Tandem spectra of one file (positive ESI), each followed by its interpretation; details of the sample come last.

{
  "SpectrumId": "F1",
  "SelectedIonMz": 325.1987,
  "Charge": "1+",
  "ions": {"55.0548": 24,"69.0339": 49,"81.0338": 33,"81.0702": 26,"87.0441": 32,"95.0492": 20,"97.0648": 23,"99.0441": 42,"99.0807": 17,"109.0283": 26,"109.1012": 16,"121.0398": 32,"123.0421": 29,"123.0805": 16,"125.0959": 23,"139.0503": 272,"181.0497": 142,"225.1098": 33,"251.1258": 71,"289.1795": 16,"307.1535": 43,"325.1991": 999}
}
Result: Best ion formula, uncertain: C16H30NaO5+. RT 2.7 min.

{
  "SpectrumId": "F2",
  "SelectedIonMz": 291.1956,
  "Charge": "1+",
  "ions": {"57.0704": [137, "C4H9+"],"67.0546": [196, "C5H7+"],"69.0703": [116, "C5H9+"],"79.0545": [197, "C6H7+"],"81.0701": [166, "C6H9+"],"85.0650": [155, "C5H9O+"],"93.0700": [289, "C7H9+"],"95.0856": [169, "C7H11+"],"107.0854": [156, "C8H11+"],"109.1013": [146, "C8H13+"],"119.0856": [116, "C9H11+"],"121.1013": [196, "C9H13+"],"133.1013": [134, "C10H13+"],"135.1170": [133, "C10H15+"],"147.1175": [115, "C11H15+"],"149.0599": [221, "C9H9O2+"],"149.0964": [123, "C10H13O+"],"163.1121": [106, "C11H15O+"],"245.1907": [135, "C17H25O+"],"255.1750": [116, "C18H23O+"],"273.1866": 527,"291.1956": [999, "C18H27O3+ precursor"]}
}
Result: Composition C18H27O3+; not identified further. RT 4.4 min.

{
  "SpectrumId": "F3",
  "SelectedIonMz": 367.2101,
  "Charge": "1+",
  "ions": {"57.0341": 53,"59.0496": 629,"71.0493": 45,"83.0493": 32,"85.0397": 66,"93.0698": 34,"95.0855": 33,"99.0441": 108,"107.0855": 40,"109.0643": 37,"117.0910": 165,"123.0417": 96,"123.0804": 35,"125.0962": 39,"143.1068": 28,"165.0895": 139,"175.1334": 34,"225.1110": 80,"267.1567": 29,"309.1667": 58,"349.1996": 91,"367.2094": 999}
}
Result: Mass differences fit H2O to 349.1996. By mass alone: 125.0962 C8H13O+, 123.0804 C8H11O+, 117.0910 C6H13O2+, 107.0855 C8H11+, 99.0441 C5H7O2+, 95.0855 C7H11+, 93.0698 C7H9+, 85.0397 C3H5N2O+, 83.0493 C5H7O+, 71.0493 C4H7O+, 59.0496 C3H7O+. Ranked ion formulas (unconfirmed): C16H27N6O4+, score 0.25. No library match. RT 3.4 min.

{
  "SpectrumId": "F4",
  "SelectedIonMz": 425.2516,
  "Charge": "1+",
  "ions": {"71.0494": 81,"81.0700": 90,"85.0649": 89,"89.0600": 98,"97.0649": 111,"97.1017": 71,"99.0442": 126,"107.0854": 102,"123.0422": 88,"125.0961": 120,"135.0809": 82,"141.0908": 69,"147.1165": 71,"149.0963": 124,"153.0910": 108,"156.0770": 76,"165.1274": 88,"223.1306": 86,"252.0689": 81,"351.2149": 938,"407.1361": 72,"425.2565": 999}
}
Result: By mass alone: 165.1274 C11H17O+, 156.0770 C6H10N3O2+, 149.0963 C10H13O+, 147.1165 C11H15+, 141.0908 C8H13O2+, 135.0809 C9H11O+, 125.0961 C8H13O+, 107.0854 C8H11+, 99.0442 C5H7O2+, 97.1017 C7H13+, 97.0649 C6H9O+, 89.0600 C4H9O2+, 85.0649 C5H9O+, 81.0700 C6H9+, 71.0494 C4H7O+. Formula: undetermined. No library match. RT 3.5 min.

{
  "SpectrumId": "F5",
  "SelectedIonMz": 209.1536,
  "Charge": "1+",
  "ions": {"71.0495": [376, "C4H7O+"],"81.0701": [143, "C6H9+"],"85.0649": [196, "C5H9O+"],"93.0699": [223, "C7H9+"],"99.0441": [171, "C5H7O2+"],"107.0856": [230, "C8H11+"],"109.0647": [207, "C7H9O+"],"119.0854": [172, "C9H11+"],"121.0649": [194, "C8H9O+"],"121.1011": [236, "C9H13+"],"123.0804": [262, "C8H11O+"],"131.0856": [204, "C10H11+"],"133.1012": [312, "C10H13+"],"149.0596": 294,"149.0961": [257, "C10H13O+"],"149.1326": [144, "C11H17+"],"151.1119": [999, "C10H15O+"],"163.1117": [137, "C11H15O+"],"173.1325": [232, "C13H17+"],"177.0547": 340,"191.1429": [207, "C13H19O+"],"209.1539": [434, "C13H21O2+ precursor"]}
}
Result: Likely formula C13H20O2 ([M+H]+, ion C13H21O2+). RT 2.4 min.

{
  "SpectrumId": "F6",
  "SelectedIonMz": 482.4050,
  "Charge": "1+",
  "ions": {"57.0704": [259, "C4H9+"],"71.0859": [285, "C5H11+"],"73.0651": 33,"85.1013": [191, "C6H13+"],"89.0598": 999,"99.1167": 31,"133.0860": 610,"177.1122": 167,"283.1753": [264, "C12H27O7+"],"465.3790": [94, "C25H53O7+"]}
}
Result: Likely formula C25H52O7 ([M+NH4]+, ion C25H56NO7+). RT 6.1 min.
Ranked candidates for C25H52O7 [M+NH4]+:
- CCCCCCCCCCCCCOCCOCCOCCOCCOCCOCCO, p=28%
- CCCCCCCCCCCC(C)OCCOCCOCCOCCOCCOCCO (in silico), p=6%
- something else, p=66%

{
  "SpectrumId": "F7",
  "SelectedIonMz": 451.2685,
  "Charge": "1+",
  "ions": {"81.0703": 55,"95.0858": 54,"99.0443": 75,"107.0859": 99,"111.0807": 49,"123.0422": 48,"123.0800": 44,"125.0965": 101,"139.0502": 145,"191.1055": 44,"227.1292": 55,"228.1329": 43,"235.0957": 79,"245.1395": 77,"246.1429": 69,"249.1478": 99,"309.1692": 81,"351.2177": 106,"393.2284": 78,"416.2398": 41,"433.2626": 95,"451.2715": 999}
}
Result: By mass alone: 139.0502 C6H7N2O2+, 125.0965 C8H13O+, 111.0807 C7H11O+, 107.0859 C8H11+, 99.0443 C5H7O2+, 95.0858 C7H11+, 81.0703 C6H9+. Formula: undetermined. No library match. RT 4.0 min.

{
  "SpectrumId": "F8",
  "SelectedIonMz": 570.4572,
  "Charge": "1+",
  "ions": {"57.0704": [265, "C4H9+"],"71.0859": [292, "C5H11+"],"73.0652": [51, "C4H9O+"],"85.1013": [215, "C6H13+"],"87.0442": [48, "C4H7O2+"],"89.0598": [999, "C4H9O2+"],"99.1169": [50, "C7H15+"],"117.0908": [40, "C6H13O2+"],"133.0859": [587, "C6H13O3+"],"177.1122": [164, "C8H17O4+"],"183.2109": 38,"221.1386": 33,"371.2277": [72, "C16H35O9+"]}
}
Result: [M+NH4]+ of C29H60O9; a weak lead is CCCCCCCCCCCCCOCCOCCOCCOCCOCCOCCOCCOCCO or something close to it. Class: Organooxygen compounds. RT 6.0 min.
Ranked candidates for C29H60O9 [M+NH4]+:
- CCCCCCCCCCCCCOCCOCCOCCOCCOCCOCCOCCOCCO, p=41%
- CC(C)CCCCCCCCCCOCCOCCOCCOCCOCCOCCOCCOCCO, p=10%
- something else, p=49%

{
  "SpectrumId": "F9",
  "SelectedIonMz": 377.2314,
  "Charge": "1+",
  "ions": {"69.0339": [178, "C4H5O+"],"71.0495": [229, "C4H7O+"],"93.0700": [227, "C7H9+"],"95.0857": [281, "C7H11+"],"99.0441": [366, "C5H7O2+"],"107.0855": [334, "C8H11+"],"109.0649": [191, "C7H9O+"],"109.1014": [181, "C8H13+"],"119.0859": [217, "C9H11+"],"121.1013": [202, "C9H13+"],"125.0963": [852, "C8H13O+"],"127.1118": [416, "C8H15O+"],"133.1016": [238, "C10H13+"],"147.1174": [208, "C11H15+"],"149.0964": [260, "C10H13O+"],"155.1065": [282, "C9H15O2+"],"159.1171": [220, "C12H15+"],"163.1118": [167, "C11H15O+"],"193.1592": [165, "C13H21O+"],"209.1175": [276, "C12H17O3+"],"359.2596": 192,"377.2314": [999, "C22H33O5+ precursor"]}
}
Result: Best ion formula, uncertain: C22H33O5+. RT 3.7 min.

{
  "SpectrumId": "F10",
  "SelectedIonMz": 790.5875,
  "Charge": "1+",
  "ions": {"57.0704": [237, "C4H9+"],"71.0859": [226, "C5H11+"],"73.0650": [75, "C4H9O+"],"85.1013": [159, "C6H13+"],"87.0441": [140, "C4H7O2+"],"89.0598": [999, "C4H9O2+"],"97.1014": 30,"99.1169": 35,"117.0910": [84, "C6H13O2+"],"131.0703": [53, "C6H11O3+"],"133.0859": [538, "C6H13O3+"],"177.1124": [135, "C8H17O4+"],"271.2625": 31}
}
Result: Likely formula C39H80O14 ([M+NH4]+, ion C39H84NO14+). Class: Organooxygen compounds. RT 6.0 min.
Ranked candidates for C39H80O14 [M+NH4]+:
- CCCCCCCCCCCCCOCCOCCOCCOCCOCCOCCOCCOCCOCCOCCOCCOCCOCCO, p=26%
- CC(C)CCCCCCCCCCOCCOCCOCCOCCOCCOCCOCCOCCOCCOCCOCCOCCOCCO, p=5%
- something else, p=69%

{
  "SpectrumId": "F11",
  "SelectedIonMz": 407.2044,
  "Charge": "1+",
  "ions": {"73.0287": [116, "C3H5O2+"],"80.0545": 25,"89.0598": [135, "C4H9O2+"],"95.0489": [22, "C6H7O+"],"123.0430": 16,"127.0754": [18, "C7H11O2+"],"127.1115": [20, "C8H15O+"],"133.0855": [57, "C6H13O3+"],"135.0803": [17, "C9H11O+"],"137.0595": [17, "C8H9O2+"],"155.0981": 17,"167.0697": [15, "C9H11O3+"],"167.1064": [17, "C10H15O2+"],"181.0490": [44, "C9H9O4+"],"208.0730": [28, "C11H12O4+•"],"223.0951": [18, "C10H16NaO4+"],"251.1253": [22, "C12H20NaO4+"],"291.1189": 22,"347.1815": 16,"349.1603": 22,"389.1963": 71,"407.2019": [999, "C20H32NaO7+ precursor"]}
}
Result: Likely formula C20H32O7 ([M+Na]+, ion C20H32NaO7+). RT 3.2 min.

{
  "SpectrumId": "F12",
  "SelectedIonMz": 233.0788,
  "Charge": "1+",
  "ions": {"81.0701": [30, "C6H9+"],"95.0856": [29, "C7H11+"],"99.0442": [44, "C5H7O2+"],"105.0699": [50, "C8H9+"],"107.0854": [46, "C8H11+"],"117.0697": [32, "C9H9+"],"119.0854": [39, "C9H11+"],"121.0649": [32, "C8H9O+"],"131.0853": [37, "C10H11+"],"133.1012": 40,"135.0805": [75, "C9H11O+"],"145.1015": 54,"147.0804": [32, "C10H11O+"],"147.1171": 44,"159.1171": 31,"173.0966": 42,"173.1328": 62,"175.1121": 90,"187.1477": 37,"203.1070": 47,"215.1437": 44,"233.0788": [999, "C11H14NaO4+ precursor"]}
}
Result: Best ion formula, uncertain: C11H14NaO4+. RT 3.3 min.

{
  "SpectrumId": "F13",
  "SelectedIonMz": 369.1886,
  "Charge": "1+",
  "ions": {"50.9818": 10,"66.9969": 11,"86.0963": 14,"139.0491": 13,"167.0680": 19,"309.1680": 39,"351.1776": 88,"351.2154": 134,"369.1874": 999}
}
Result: Mass differences fit H2O to 351.1776, C2H4O2 to 309.1680. By mass alone: 86.0963 C5H12N+. Formula: undetermined. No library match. RT 2.4 min.

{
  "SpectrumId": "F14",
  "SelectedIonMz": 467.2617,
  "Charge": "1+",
  "ions": {"89.0599": [39, "C4H9O2+"],"107.0860": [27, "C8H11+"],"137.0598": [26, "C8H9O2+"],"165.0896": [45, "C8H14NaO2+"],"207.0993": [26, "C10H16NaO3+"],"223.0945": [31, "C10H16NaO4+"],"225.1114": [26, "C12H17O4+"],"251.0901": [65, "C11H16NaO5+"],"251.1267": 75,"295.1548": [40, "C16H23O5+"],"307.1535": 30,"308.1595": 25,"309.1341": 26,"325.1658": [26, "C17H25O6+"],"349.1997": [31, "C18H30NaO5+"],"351.1779": [310, "C17H28NaO6+"],"391.2112": 31,"393.1891": [40, "C19H30NaO7+"],"407.2448": 27,"409.2211": 113,"449.2549": 61,"467.2636": [999, "C23H40NaO8+ precursor"]}
}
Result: Best ion formula, uncertain: C23H40NaO8+. RT 3.2 min.

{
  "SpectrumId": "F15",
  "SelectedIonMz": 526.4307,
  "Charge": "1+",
  "ions": {"57.0704": [466, "C4H9+"],"69.0703": [49, "C5H9+"],"71.0859": [497, "C5H11+"],"73.0651": 38,"83.0856": 33,"85.1013": [359, "C6H13+"],"87.0441": 38,"89.0598": 999,"97.1012": 31,"99.1169": [61, "C7H15+"],"111.1168": [44, "C8H15+"],"113.1325": [45, "C8H17+"],"117.0910": [40, "C6H13O2+"],"133.0859": 655,"177.1122": 182,"221.1385": 33,"327.2015": [112, "C14H31O8+"],"509.4046": [87, "C27H57O8+"]}
}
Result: [M+NH4]+ of C27H56O8; a weak lead is CCCCCCCCCCCCCOCCOCCOCCOCCOCCOCCOCCO or something close to it. RT 5.8 min.
Ranked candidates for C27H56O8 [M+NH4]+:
- CCCCCCCCCCCCCOCCOCCOCCOCCOCCOCCOCCO, p=69%
- CC(C)CCCCCCCCCCOCCOCCOCCOCCOCCOCCOCCO, p=4%
- something else, p=27%

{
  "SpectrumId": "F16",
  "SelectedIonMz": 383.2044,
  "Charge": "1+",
  "ions": {"59.0496": [77, "C3H7O+"],"69.0338": [52, "C4H5O+"],"71.0495": [184, "C4H7O+"],"75.9587": 52,"80.0232": 64,"81.0701": [66, "C6H9+"],"93.0697": [88, "C7H9+"],"95.0851": [115, "C7H11+"],"99.0442": [426, "C5H7O2+"],"101.0597": [80, "C5H9O2+"],"109.0648": [90, "C7H9O+"],"111.0803": [83, "C7H11O+"],"121.1019": [92, "C9H13+"],"123.0417": [625, "C5H8NaO2+"],"123.0803": [139, "C8H11O+"],"125.0960": [104, "C8H13O+"],"139.1116": [52, "C9H15O+"],"155.1072": [55, "C9H15O2+"],"167.0688": [76, "C7H12NaO3+"],"247.0848": 115,"365.1959": 102,"383.2043": [999, "C18H32NaO7+ precursor"]}
}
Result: Best ion formula, uncertain: C18H32NaO7+. This ion alone may not settle the call. RT 3.5 min.

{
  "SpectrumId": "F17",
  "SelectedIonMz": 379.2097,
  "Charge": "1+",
  "ions": {"69.0338": [90, "C4H5O+"],"71.0495": [85, "C4H7O+"],"81.0700": [78, "C6H9+"],"95.0855": [91, "C7H11+"],"99.0440": [105, "C5H7O2+"],"107.0855": [67, "C8H11+"],"109.0648": [80, "C7H9O+"],"109.1014": [62, "C8H13+"],"121.1012": [76, "C9H13+"],"125.0961": [472, "C8H13O+"],"127.1115": [112, "C8H15O+"],"133.1011": [100, "C10H13+"],"145.1012": [64, "C11H13+"],"147.1170": [72, "C11H15+"],"153.0910": [74, "C9H13O2+"],"165.1276": [63, "C11H17O+"],"173.1327": [85, "C13H17+"],"221.1536": [73, "C14H21O2+"],"263.1248": [247, "C13H20NaO4+"],"321.1667": [91, "C16H26NaO5+"],"361.2375": 67,"379.2094": [999, "C19H32NaO6+ precursor"]}
}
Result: Best ion formula, uncertain: C19H32NaO6+. This scan alone may not settle the call. RT 3.6 min.

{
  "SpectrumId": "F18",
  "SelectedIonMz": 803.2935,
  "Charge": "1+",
  "ions": {"60.0449": [54, "C2H6NO+"],"64.0976": 52,"66.0085": 51,"68.8946": 67,"70.0655": [212, "C4H8N+"],"98.0600": [65, "C5H8NO+"],"110.9286": 55,"121.0285": [292, "C7H5O2+"],"126.0550": [160, "C6H8NO2+"],"136.8702": 58,"138.0550": [820, "C7H8NO2+"],"151.0394": [91, "C8H7O3+"],"167.0341": [241, "C8H7O4+"],"168.0658": [254, "C8H10NO3+"],"179.0341": [182, "C9H7O4+"],"186.0769": [258, "C8H12NO4+"],"197.0450": [325, "C9H9O5+"],"204.0868": [820, "C8H14NO5+"],"256.0816": [81, "C11H14NO6+"],"274.0927": [999, "C11H16NO7+"],"292.1028": [341, "C11H18NO8+"],"696.6862": 66}
}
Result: Likely formula C31H52N2O23 ([M+H-H2O]+, ion C31H51N2O22+). Class: Organooxygen compounds. RT 2.3 min.
Ranked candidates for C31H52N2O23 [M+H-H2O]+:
- CA19-9, CC(=O)NC(C=O)C(OC1OC(CO)C(O)C(OC2(C(=O)O)CC(O)C(NC(C)=O)C(C(O)C(O)CO)O2)C1O)C(OC1OC(C)C(O)C(O)C1O)C(O)CO, p=30%
- Glycan 3'-Sialyl Lewis X, CC(=O)NC1C(O)CC(OC2C(O)C(CO)OC(OC3C(CO)OC(O)C(NC(C)=O)C3OC3OC(C)C(O)C(O)C3O)C2O)(C(=O)O)OC1C(O)C(O)CO, p=27%
- Glycan 3'-Sialyl Lewis a, CC(=O)NC1C(O)CC(OC2C(O)C(CO)OC(OC3C(NC(C)=O)C(O)OC(CO)C3OC3OC(C)C(O)C(O)C3O)C2O)(C(=O)O)OC1C(O)C(O)CO, p=6%
- CC(=O)NC1C(O)CC(OCC2OC(OC3C(CO)OC(O)C(NC(C)=O)C3OC3OC(C)C(O)C(O)C3O)C(O)C(O)C2O)(C(=O)O)OC1C(O)C(O)CO, p=4%
- something else, p=33%

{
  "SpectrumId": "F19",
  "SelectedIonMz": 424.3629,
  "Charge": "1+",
  "ions": {"57.0704": [488, "C4H9+"],"69.0703": 37,"71.0858": [443, "C5H11+"],"85.1013": [355, "C6H13+"],"89.0598": 999,"97.1012": 39,"99.1168": [83, "C7H15+"],"111.1168": [41, "C8H15+"],"113.1324": [41, "C8H17+"],"133.0859": 599,"151.0965": [52, "C6H15O4+"],"177.1121": 128,"195.1227": 32,"239.1489": [294, "C10H23O6+"],"407.3368": [250, "C22H47O6+"]}
}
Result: [M+NH4]+ of C22H46O6; a weak lead is Laureth-5, CCCCCCCCCCCCOCCOCCOCCOCCOCCO or something close to it. Class: Organooxygen compounds. RT 5.6 min.
Ranked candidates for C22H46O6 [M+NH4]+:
- Laureth-5, CCCCCCCCCCCCOCCOCCOCCOCCOCCO, p=69%
- CCCCCC(C)CCCCCOCCOCCOCCOCCOCCO, p=7%
- CCCCCCCCC(C)CCOCCOCCOCCOCCOCCO, p=6%
- CCCCCCC(C)CCCCOCCOCCOCCOCCOCCO, p=3%
- something else, p=15%

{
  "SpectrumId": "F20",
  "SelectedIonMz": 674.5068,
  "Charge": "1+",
  "ions": {"55.0549": [132, "C4H7+"],"57.0705": [73, "C4H9+"],"69.0703": [426, "C5H9+"],"71.0496": [63, "C4H7O+"],"71.0860": [64, "C5H11+"],"81.0701": [68, "C6H9+"],"83.0493": [60, "C5H7O+"],"83.0856": [156, "C6H11+"],"85.1012": [67, "C6H13+"],"87.0442": [171, "C4H7O2+"],"89.0598": [999, "C4H9O2+"],"95.0493": [96, "C6H7O+"],"95.0856": [125, "C7H11+"],"97.1012": [159, "C7H13+"],"105.0703": [61, "C8H9+"],"111.1168": [202, "C8H15+"],"123.1175": [103, "C9H15+"],"125.1325": [131, "C9H17+"],"133.0860": [687, "C6H13O3+"],"157.1020": [62, "C12H13+"],"177.1125": [165, "C8H17O4+"],"335.4035": 60}
}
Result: [M+NH4]+ of C33H68O12; a weak lead is CCCCCCCCCCCOCCOCCOCCOCCOCCOCCOCCOCCOCCOCCOCCO or something close to it. RT 4.5 min.

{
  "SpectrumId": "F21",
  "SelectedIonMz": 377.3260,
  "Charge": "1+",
  "ions": {"57.0704": [415, "C4H9+"],"69.0701": [44, "C5H9+"],"71.0859": [418, "C5H11+"],"85.1014": [259, "C6H13+"],"89.0598": 999,"107.0703": [77, "C4H11O3+"],"133.0859": 414,"151.0965": [60, "C6H15O4+"],"177.1123": 60,"195.1228": [363, "C8H19O5+"],"377.3250": [53, "C21H45O5+ precursor"]}
}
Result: [M+H]+ of C21H44O5; a weak lead is 2-[2-[2-(2-tridecoxyethoxy)ethoxy]ethoxy]ethanol, CCCCCCCCCCCCCOCCOCCOCCOCCO or something close to it. Class: Organooxygen compounds. RT 6.1 min.
Ranked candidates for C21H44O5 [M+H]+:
- 2-[2-[2-(2-tridecoxyethoxy)ethoxy]ethoxy]ethanol, CCCCCCCCCCCCCOCCOCCOCCOCCO, p=58%
- something else, p=42%

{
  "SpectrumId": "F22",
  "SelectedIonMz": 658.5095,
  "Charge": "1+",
  "ions": {"57.0704": [288, "C4H9+"],"71.0859": [317, "C5H11+"],"73.0652": [59, "C4H9O+"],"85.1014": [198, "C6H13+"],"87.0443": [99, "C4H7O2+"],"89.0598": [999, "C4H9O2+"],"99.1171": [41, "C7H15+"],"117.0912": [57, "C6H13O2+"],"133.0860": [560, "C6H13O3+"],"177.1124": [154, "C8H17O4+"],"183.2112": 34}
}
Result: [M+NH4]+ of C33H68O11; a weak lead is C13-Alcohol-10-ethoxylate, CCCCCCCCCCCCCOCCOCCOCCOCCOCCOCCOCCOCCOCCOCCO or something close to it. RT 6.0 min.
Ranked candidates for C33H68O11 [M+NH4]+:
- C13-Alcohol-10-ethoxylate, CCCCCCCCCCCCCOCCOCCOCCOCCOCCOCCOCCOCCOCCOCCO, p=38%
- CC(C)CCCCCCCCCCOCCOCCOCCOCCOCCOCCOCCOCCOCCOCCO, p=4%
- something else, p=58%

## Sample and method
Organism or sample type: Homo sapiens
MS platform: Q Exactive
Preparation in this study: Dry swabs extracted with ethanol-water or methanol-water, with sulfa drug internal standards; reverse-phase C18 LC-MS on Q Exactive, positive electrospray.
Sample metadata: method: C18 reverse phase, positive ESI, Q Exactive; treatment: bacteriophage therapy with antibiotics; time: day 25; extract: ethanol-water (1:1); material: skin swab; clinical group: Staphylococcus aureus device infection
Dataset: Bacteriophage
